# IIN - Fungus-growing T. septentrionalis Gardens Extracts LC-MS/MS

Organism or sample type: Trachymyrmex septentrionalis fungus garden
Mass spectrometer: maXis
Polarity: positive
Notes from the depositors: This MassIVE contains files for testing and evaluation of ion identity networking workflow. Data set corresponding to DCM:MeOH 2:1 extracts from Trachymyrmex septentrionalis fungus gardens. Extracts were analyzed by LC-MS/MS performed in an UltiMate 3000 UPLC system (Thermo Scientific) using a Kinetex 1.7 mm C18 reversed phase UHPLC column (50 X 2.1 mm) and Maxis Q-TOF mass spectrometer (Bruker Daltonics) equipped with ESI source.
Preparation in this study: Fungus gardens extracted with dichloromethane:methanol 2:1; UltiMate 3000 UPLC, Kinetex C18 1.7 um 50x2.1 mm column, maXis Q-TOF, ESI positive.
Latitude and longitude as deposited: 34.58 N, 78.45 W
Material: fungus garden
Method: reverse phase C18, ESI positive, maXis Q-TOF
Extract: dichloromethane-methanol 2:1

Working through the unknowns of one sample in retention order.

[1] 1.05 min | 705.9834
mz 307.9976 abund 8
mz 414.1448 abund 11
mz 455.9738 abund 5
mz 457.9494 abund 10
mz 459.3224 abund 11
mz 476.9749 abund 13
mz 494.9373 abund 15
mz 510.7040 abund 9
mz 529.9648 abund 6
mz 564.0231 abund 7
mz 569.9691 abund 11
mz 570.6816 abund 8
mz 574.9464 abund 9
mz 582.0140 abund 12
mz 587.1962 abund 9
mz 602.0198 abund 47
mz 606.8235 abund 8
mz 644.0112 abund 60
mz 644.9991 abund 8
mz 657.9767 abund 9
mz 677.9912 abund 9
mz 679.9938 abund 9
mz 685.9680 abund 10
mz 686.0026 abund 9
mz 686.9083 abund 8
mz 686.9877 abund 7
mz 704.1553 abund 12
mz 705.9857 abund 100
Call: Precursor loses CO to 677.9912, CH4S to 657.9767. No formula scored well. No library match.

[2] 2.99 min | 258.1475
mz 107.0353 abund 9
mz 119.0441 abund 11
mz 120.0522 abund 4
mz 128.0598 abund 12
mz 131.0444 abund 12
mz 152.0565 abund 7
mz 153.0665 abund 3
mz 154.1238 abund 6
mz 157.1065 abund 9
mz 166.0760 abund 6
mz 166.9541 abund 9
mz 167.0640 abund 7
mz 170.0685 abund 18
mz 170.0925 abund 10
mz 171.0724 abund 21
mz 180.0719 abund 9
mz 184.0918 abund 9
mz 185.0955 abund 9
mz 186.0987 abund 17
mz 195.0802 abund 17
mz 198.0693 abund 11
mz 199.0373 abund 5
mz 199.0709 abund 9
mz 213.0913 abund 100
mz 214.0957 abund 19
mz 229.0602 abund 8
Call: The ion is C16H20NO2+. A better scan would help confirm this.

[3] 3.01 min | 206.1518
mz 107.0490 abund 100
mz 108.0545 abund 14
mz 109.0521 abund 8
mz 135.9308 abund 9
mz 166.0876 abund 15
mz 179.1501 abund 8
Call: Best ion formula, uncertain: C13H20NO+. A better scan would help confirm this. Estimated probability 0.67.
Annotated peaks: m/z 107.0490 C7H7O+

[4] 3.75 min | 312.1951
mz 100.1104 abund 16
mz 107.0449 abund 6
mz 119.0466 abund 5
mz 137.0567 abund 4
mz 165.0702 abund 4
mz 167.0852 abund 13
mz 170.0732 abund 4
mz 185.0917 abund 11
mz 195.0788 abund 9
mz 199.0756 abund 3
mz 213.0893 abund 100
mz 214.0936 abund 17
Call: Best ion formula, uncertain: C20H26NO2+. Estimated probability 0.88.
Annotated peaks: m/z 213.0893 C14H13O2+; m/z 195.0788 C14H11O+; m/z 167.0852 C13H11+

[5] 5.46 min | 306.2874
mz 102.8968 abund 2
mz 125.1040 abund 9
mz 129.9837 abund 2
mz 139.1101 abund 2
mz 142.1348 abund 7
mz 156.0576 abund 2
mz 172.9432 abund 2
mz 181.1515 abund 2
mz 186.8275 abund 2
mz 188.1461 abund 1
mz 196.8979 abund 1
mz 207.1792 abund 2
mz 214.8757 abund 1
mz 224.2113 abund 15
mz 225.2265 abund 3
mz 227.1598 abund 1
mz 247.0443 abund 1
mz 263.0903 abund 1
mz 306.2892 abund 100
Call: Best ion formula, uncertain: C19H36N3+. A better scan would help confirm this.

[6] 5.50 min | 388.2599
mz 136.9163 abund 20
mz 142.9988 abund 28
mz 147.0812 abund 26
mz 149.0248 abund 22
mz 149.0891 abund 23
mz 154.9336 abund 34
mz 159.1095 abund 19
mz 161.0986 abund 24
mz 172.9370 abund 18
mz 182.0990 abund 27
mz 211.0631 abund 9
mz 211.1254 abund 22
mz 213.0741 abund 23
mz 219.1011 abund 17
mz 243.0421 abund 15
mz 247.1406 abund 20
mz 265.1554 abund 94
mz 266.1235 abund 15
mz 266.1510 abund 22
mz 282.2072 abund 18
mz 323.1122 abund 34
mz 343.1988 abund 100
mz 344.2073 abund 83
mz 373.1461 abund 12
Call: Best ion formula, uncertain: C25H35NNaO+. This ion alone may not settle the call.

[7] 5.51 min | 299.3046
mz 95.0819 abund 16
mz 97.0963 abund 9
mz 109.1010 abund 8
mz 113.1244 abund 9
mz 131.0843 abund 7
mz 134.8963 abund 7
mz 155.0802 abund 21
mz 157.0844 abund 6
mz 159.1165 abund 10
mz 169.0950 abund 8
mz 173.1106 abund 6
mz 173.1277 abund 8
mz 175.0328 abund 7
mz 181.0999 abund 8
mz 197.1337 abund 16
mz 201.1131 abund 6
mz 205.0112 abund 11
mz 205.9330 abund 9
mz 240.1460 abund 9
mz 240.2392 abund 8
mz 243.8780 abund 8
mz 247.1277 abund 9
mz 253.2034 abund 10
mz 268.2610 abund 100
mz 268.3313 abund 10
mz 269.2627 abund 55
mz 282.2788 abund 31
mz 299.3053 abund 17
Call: C18H39N2O+; most likely C18H38N2O as [M+H]+. No structure assigned. Estimated probability 0.81.
Annotated peaks: m/z 299.3053 C18H39N2O+ (precursor); m/z 282.2788 C18H36NO+; m/z 268.2610 C17H34NO+; m/z 109.1010 C8H13+

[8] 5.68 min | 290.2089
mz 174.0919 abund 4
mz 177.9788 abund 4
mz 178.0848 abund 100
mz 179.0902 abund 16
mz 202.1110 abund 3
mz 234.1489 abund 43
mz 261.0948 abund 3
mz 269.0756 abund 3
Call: Formula candidates: C18H28NO2+ (45% of fragment height). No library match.

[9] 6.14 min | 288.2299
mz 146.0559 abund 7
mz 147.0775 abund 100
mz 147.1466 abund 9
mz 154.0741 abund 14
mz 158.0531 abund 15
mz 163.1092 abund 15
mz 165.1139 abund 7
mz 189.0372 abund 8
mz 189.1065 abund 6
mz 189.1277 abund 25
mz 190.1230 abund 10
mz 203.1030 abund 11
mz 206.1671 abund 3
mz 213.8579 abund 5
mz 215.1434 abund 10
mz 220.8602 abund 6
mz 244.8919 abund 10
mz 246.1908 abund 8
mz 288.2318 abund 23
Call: Best ion formula, uncertain: C19H30NO+. A better scan would help confirm this. Much of the strong signal is not assigned to this ion.

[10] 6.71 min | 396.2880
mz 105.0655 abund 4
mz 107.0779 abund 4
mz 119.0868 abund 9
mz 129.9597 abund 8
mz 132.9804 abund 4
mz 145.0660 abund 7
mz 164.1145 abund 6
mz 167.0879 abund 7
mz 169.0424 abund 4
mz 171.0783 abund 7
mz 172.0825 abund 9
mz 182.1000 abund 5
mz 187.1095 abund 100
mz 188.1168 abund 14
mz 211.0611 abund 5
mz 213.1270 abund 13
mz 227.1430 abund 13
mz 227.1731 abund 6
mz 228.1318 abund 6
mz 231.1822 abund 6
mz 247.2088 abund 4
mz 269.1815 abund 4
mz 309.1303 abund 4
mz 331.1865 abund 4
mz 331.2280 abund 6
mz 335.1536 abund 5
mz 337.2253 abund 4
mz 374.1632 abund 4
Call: Best ion formula, uncertain: C26H38NO2+. Much of the strong signal is not assigned to this ion.

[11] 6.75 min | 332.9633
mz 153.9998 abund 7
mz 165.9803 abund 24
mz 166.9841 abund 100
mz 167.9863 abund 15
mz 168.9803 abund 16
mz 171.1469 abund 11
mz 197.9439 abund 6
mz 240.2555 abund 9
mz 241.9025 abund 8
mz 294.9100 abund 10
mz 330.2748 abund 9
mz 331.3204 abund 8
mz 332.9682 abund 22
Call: Reads as inorganic or metal-containing ion. Estimated probability 0.80.

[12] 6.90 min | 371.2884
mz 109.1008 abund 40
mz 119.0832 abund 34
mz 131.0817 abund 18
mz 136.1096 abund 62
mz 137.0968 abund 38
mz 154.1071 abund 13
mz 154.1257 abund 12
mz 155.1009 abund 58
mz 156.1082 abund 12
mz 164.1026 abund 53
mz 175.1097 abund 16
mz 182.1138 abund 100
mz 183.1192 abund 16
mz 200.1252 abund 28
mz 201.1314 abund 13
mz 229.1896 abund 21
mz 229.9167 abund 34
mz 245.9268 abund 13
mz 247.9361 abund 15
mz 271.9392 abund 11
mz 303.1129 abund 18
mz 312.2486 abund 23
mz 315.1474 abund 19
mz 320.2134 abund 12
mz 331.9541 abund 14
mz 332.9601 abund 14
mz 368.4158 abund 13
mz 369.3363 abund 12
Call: Best ion formula, uncertain: C20H39N2O4+. Much of the strong signal is not assigned to this ion.

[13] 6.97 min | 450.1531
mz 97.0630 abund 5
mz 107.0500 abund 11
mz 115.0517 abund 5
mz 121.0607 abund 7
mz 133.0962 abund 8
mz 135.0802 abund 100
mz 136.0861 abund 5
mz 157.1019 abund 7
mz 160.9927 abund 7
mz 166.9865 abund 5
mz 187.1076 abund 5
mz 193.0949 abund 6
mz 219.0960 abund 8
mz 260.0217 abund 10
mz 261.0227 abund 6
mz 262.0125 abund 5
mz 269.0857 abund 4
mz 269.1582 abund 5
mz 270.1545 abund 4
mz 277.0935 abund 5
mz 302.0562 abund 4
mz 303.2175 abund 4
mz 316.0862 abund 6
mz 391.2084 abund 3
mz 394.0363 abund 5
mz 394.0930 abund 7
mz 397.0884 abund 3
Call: Low-mass fragments fit 157.1019 C12H13+, 133.0962 C5H13N2O2+, 107.0500 C7H7O+. No formula scored well. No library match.

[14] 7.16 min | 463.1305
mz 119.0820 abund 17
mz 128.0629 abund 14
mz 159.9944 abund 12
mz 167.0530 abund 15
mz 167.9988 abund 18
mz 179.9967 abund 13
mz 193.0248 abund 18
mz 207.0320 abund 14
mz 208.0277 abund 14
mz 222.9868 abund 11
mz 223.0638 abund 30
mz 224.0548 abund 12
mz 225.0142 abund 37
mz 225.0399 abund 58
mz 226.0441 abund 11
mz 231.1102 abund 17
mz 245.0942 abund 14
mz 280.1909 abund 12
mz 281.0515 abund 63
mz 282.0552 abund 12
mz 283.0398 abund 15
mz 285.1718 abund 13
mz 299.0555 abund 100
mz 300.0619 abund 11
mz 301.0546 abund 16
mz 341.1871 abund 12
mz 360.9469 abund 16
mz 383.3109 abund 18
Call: Best ion formula, uncertain: C23H22F3N2O3S+. A better scan would help confirm this. Estimated probability 0.90.
Annotated peaks: m/z 231.1102 C11H14F3N2+; m/z 225.0399 C8H11F2O3S+; m/z 119.0820 C4H11N2O2+

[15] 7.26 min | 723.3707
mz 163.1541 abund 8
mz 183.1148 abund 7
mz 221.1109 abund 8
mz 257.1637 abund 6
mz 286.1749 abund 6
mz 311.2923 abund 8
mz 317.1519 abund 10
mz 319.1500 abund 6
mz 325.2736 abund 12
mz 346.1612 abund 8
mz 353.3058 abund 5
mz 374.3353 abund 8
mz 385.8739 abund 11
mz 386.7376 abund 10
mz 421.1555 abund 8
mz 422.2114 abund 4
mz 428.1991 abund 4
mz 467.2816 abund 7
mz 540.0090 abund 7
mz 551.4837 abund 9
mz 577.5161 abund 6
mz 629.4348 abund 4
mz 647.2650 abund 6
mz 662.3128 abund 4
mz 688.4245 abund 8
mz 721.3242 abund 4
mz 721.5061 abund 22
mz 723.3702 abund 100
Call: Best ion formula, uncertain: C36H60KO12+. This ion alone may not settle the call.

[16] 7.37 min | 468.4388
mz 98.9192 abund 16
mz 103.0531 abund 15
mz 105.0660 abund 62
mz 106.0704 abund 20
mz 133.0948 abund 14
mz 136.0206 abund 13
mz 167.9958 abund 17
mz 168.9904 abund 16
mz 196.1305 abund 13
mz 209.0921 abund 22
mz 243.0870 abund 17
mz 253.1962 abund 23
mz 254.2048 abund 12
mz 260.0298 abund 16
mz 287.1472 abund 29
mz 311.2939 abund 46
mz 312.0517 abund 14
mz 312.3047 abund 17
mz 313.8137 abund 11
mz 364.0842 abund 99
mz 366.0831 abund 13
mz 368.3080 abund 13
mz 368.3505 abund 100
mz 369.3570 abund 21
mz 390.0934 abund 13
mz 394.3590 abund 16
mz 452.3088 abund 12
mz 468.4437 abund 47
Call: The ion is C29H58NO3+. A better scan would help confirm this. Much of the strong signal is not assigned to this ion.

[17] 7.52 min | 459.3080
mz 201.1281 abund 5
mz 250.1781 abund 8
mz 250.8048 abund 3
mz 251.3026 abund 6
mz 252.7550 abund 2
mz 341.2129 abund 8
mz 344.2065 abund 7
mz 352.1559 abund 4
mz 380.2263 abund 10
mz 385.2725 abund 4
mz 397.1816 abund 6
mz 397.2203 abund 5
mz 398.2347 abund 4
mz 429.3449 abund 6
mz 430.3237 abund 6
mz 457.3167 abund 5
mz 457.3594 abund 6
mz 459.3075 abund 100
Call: Best ion formula, uncertain: C28H43O5+. A better scan would help confirm this.

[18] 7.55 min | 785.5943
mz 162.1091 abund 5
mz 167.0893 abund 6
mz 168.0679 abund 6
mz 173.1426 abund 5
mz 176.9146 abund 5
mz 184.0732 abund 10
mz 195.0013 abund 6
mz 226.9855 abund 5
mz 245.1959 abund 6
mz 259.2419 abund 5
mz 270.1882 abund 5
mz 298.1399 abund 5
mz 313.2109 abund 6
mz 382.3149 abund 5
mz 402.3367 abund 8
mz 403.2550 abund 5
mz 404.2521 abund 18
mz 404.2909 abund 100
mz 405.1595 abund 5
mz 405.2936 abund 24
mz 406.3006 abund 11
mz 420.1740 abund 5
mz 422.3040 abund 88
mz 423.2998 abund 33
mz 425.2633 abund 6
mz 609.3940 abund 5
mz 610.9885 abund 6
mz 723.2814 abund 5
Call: C52H78N2NaO2+; most likely C26H39NO as [2M+Na]+. No structure assigned. This ion alone may not settle the call. Estimated probability 0.75.
Annotated peaks: m/z 404.2909 C26H39NNaO+; m/z 313.2109 C19H30NaO2+; m/z 259.2419 C19H31+; m/z 184.0732 C10H11NNaO+

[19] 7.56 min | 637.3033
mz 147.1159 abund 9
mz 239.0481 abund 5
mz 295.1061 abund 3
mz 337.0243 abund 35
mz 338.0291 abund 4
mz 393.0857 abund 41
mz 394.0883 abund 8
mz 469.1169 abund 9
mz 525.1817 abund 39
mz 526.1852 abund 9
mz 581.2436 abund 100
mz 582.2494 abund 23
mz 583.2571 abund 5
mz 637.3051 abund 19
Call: Best ion formula, uncertain: C33H51O8P2+. Estimated probability 0.58.
Candidates for C33H50O8P2 [M+H]+, with the chance of each: CC(C)(C)c1ccc(OP2(=O)OCC3(CO2)COP(=O)(Oc2ccc(C(C)(C)C)cc2C(C)(C)C)OC3)c(C(C)(C)C)c1 (0.47); other (0.53)
Annotated peaks: m/z 637.3051 C33H51O8P2+ (precursor); m/z 583.2571 C29H45O8P2+; m/z 581.2436 C29H43O8P2+; m/z 525.1817 C25H35O8P2+; m/z 469.1169 C21H27O8P2+; m/z 393.0857 C15H23O8P2+; m/z 147.1159 C11H15+
